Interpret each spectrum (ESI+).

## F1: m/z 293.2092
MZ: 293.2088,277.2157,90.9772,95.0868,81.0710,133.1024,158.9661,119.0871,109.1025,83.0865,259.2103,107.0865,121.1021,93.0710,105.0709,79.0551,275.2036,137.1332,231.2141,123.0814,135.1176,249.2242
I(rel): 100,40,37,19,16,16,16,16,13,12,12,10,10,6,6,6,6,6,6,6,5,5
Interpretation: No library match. Formula: undetermined. By mass alone: 137.1332 C10H17+, 93.0710 C7H9+, 83.0865 C6H11+, 79.0551 C6H7+. RT 313 s.

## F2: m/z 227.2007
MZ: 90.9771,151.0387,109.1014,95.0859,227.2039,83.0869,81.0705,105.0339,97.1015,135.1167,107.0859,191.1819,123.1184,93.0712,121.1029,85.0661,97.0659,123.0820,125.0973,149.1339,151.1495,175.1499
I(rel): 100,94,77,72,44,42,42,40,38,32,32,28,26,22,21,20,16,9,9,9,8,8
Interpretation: C14H27O2+; most likely C14H26O2 as [M+H]+. No structure assigned. RT 303 s.

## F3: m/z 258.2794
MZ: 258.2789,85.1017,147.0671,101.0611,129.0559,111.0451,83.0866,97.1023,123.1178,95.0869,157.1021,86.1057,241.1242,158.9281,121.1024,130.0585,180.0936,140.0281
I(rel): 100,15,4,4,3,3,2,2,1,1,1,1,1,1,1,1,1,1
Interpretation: Ion formula probably C16H36NO+. (p = 0.76). RT 308 s.
Fragment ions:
83.0866 C6H11+
85.1017 C6H13+
97.1023 C7H13+
123.1178 C9H15+
258.2789 C16H36NO+ (precursor)

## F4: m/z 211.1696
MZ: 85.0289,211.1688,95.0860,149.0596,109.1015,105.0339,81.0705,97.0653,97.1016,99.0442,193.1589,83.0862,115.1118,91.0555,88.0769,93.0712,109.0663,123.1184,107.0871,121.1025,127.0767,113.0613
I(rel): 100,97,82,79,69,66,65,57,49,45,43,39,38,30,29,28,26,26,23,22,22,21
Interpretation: C13H23O2+; most likely C13H22O2 as [M+H]+. No structure assigned. (p = 0.82). RT 306 s.
Fragment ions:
81.0705 C6H9+
83.0862 C6H11+
85.0289 C4H5O2+
95.0860 C7H11+
97.0653 C6H9O+
97.1016 C7H13+
99.0442 C5H7O2+
109.1015 C8H13+
115.1118 C7H15O+ (C6H8O lost)
121.1025 C9H13+ (C4H10O2 lost)
127.0767 C7H11O2+ (C6H12 lost)
193.1589 C13H21O+ (H2O lost)
211.1688 C13H23O2+ (precursor)

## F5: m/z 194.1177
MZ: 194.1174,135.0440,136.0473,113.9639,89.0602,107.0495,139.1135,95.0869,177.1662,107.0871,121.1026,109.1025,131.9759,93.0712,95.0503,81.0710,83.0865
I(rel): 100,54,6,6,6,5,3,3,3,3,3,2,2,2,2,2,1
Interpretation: Composition C11H16NO2+; not identified further. This scan alone may not settle the call. (p = 0.97). RT 312 s.
Fragment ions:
107.0495 C7H7O+ (C4H9NO lost)
109.1025 C8H13+ (C3H3NO2 lost)
135.0440 C8H7O2+ (C3H9N lost)
194.1174 C11H16NO2+ (precursor)

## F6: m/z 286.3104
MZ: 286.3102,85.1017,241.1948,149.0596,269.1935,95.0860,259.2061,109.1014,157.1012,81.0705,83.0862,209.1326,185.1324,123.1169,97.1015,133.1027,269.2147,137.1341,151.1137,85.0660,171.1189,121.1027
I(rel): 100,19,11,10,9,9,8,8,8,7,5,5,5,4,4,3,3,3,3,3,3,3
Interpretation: Ion formula probably C18H40NO+. RT 322 s.

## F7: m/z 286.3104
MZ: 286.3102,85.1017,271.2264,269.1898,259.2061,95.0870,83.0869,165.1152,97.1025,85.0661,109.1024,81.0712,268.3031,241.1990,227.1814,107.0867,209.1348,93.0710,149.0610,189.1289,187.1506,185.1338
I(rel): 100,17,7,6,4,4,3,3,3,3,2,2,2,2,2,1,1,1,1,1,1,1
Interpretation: Ion formula probably C18H40NO+. This scan alone may not settle the call. RT 316 s.

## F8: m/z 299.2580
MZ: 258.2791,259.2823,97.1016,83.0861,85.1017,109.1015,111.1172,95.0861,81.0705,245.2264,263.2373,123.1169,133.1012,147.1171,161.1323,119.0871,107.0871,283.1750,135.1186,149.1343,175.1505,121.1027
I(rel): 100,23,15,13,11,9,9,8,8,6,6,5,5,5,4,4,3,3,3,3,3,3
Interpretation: Composition C18H35O3+; not identified further. Much of the strong signal is not assigned to this ion. RT 320 s.

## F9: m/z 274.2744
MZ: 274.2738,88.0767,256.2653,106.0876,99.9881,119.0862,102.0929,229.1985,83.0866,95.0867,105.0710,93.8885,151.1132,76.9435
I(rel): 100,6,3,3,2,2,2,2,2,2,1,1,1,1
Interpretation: Tentatively Lauryldiethanolamine, CCCCCCCCCCCCN(CCO)CCO or a related isomer (C16H35NO2, [M+H]+). RT 312 s.

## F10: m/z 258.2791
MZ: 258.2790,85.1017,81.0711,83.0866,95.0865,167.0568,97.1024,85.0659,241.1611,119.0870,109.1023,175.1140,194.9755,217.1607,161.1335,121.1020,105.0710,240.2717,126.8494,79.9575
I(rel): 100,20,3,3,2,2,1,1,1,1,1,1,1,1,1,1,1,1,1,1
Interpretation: Composition C16H36NO+; not identified further. This scan alone may not settle the call. (p = 0.98). RT 326 s.
Fragment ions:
81.0711 C6H9+
83.0866 C6H11+
85.0659 C5H9O+
85.1017 C6H13+
95.0865 C7H11+
97.1024 C7H13+
109.1023 C8H13+
258.2790 C16H36NO+ (precursor)

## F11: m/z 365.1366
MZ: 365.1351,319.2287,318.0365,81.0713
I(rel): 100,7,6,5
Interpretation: Ion formula probably C20H22NaO5+. This ion alone may not settle the call. RT 301 s.

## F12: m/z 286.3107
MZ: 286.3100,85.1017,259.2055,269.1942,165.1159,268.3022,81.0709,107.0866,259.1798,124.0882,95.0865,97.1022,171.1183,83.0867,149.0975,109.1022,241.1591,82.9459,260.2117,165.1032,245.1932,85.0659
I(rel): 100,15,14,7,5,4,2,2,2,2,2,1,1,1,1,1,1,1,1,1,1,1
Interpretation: Ion formula probably C18H40NO+. RT 304 s.

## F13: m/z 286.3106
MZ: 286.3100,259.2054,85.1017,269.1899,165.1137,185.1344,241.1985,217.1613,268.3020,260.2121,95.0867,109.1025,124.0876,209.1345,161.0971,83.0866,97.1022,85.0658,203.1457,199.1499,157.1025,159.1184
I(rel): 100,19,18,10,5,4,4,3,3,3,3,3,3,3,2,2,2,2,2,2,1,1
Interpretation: Ion formula probably C18H40NO+. RT 310 s.

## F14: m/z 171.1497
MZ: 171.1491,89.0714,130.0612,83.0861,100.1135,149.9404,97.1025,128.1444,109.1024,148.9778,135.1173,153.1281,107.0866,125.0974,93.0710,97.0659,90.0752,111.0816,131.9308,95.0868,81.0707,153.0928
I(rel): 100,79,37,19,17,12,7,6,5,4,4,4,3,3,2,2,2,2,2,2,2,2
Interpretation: C9H19N2O+; most likely C9H18N2O as [M+H]+. No structure assigned. (p = 0.90). RT 314 s.
Chance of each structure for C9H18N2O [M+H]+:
1-Cyclohexyl-3-ethylurea, CCNC(=O)NC1CCCCC1, p=13%
none of these, p=87%
Fragment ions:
83.0861 C6H11+ (C3H8N2O lost)
89.0714 C3H9N2O+ (C6H10 lost)
97.1025 C7H13+ (C2H6N2O lost)
109.1024 C8H13+ (CH6N2O lost)
128.1444 C8H18N+ (HNCO lost)
171.1491 C9H19N2O+ (precursor)

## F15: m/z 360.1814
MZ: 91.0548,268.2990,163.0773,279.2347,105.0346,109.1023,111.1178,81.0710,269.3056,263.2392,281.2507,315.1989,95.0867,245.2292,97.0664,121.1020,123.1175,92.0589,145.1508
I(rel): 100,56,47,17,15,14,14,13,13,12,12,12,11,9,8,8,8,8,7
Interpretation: Ion formula probably C20H26NO5+. This scan alone may not settle the call. RT 306 s.

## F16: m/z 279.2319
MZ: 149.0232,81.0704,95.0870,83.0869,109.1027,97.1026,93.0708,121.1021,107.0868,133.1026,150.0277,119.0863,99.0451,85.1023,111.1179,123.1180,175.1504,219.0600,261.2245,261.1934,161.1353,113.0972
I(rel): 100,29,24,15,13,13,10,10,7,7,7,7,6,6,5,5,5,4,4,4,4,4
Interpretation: Composition C18H31O2+; not identified further. This scan alone may not settle the call. RT 303 s.

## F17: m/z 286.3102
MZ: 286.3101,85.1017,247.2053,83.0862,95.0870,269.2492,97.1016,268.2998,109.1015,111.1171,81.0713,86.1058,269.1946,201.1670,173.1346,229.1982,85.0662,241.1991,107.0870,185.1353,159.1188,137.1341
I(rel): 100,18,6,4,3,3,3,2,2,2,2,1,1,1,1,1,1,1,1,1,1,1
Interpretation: C18H40NO+; most likely C18H39NO as [M+H]+. No structure assigned. (p = 0.74). RT 334 s.
Fragment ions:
83.0862 C6H11+
85.1017 C6H13+
97.1016 C7H13+
109.1015 C8H13+
111.1171 C8H15+
268.2998 C18H38N+ (H2O lost)
286.3101 C18H40NO+ (precursor)

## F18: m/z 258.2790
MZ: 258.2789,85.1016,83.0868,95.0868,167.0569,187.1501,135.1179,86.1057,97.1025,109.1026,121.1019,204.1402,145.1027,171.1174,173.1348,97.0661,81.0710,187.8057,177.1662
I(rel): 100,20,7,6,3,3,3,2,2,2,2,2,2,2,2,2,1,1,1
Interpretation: Composition C16H36NO+; not identified further. This scan alone may not settle the call. (p = 0.97). RT 332 s.
Fragment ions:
81.0710 C6H9+
85.1016 C6H13+
95.0868 C7H11+
97.1025 C7H13+
258.2789 C16H36NO+ (precursor)

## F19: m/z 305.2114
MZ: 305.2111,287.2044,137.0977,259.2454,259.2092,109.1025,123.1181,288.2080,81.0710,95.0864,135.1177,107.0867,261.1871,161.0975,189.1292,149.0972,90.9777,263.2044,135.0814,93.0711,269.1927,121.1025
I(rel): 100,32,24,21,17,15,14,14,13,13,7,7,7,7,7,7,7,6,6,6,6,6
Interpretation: Ion formula probably C19H29O3+. (p = 0.81). RT 304 s.
Fragment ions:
81.0710 C6H9+
93.0711 C7H9+
95.0864 C7H11+
107.0867 C8H11+
109.1025 C8H13+
121.1025 C9H13+
123.1181 C9H15+
135.0814 C9H11O+
135.1177 C10H15+
149.0972 C10H13O+
161.0975 C11H13O+
305.2111 C19H29O3+ (precursor)

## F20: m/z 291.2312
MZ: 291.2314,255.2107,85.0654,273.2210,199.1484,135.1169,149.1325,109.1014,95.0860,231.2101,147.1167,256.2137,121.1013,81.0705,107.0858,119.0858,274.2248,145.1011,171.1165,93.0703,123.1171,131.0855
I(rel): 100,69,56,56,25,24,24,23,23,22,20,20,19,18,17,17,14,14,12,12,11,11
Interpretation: Ion formula probably C17H32NaO2+. (p = 0.72). RT 327 s.
Fragment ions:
81.0705 C6H9+
85.0654 C5H9O+
93.0703 C7H9+
95.0860 C7H11+
107.0858 C8H11+
109.1014 C8H13+
119.0858 C9H11+
121.1013 C9H13+
123.1171 C9H15+
135.1169 C10H15+
147.1167 C11H15+
149.1325 C11H17+
273.2210 C17H30NaO+ (H2O lost)
291.2314 C17H32NaO2+ (precursor)

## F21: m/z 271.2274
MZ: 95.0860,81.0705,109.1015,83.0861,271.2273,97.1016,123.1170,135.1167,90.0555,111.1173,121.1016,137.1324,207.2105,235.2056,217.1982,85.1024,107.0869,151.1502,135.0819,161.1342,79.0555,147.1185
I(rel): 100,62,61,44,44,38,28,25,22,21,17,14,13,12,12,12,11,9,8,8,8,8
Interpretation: C16H31O3+; most likely C16H30O3 as [M+H]+. No structure assigned. (p = 0.89). RT 313 s.
Fragment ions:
81.0705 C6H9+
83.0861 C6H11+
85.1024 C6H13+
95.0860 C7H11+
97.1016 C7H13+
109.1015 C8H13+
111.1173 C8H15+
121.1016 C9H13+
123.1170 C9H15+
135.1167 C10H15+
137.1324 C10H17+
207.2105 C15H27+ (CH2O2 + H2O lost)
235.2056 C16H27O+ (2 H2O lost)
271.2273 C16H31O3+ (precursor)

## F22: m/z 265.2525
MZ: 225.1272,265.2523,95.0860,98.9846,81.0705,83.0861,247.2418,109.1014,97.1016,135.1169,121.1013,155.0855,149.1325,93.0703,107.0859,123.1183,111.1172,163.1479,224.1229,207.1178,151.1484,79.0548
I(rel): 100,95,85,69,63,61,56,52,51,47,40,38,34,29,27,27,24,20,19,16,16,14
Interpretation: Composition C18H33O+; not identified further. (p = 1.00). RT 325 s.
Fragment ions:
79.0548 C6H7+
81.0705 C6H9+
83.0861 C6H11+
93.0703 C7H9+
95.0860 C7H11+
97.1016 C7H13+
107.0859 C8H11+
109.1014 C8H13+
111.1172 C8H15+
121.1013 C9H13+
135.1169 C10H15+
149.1325 C11H17+
151.1484 C11H19+
163.1479 C12H19+
247.2418 C18H31+ (H2O lost)
265.2523 C18H33O+ (precursor)

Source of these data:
Listed for the study as a whole: Homo sapiens, environmental samples
MS platform: Orbitrap (Q-Exactive)
Preparation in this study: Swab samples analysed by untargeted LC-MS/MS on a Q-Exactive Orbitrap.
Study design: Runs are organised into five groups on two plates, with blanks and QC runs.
Material: swab
Accession: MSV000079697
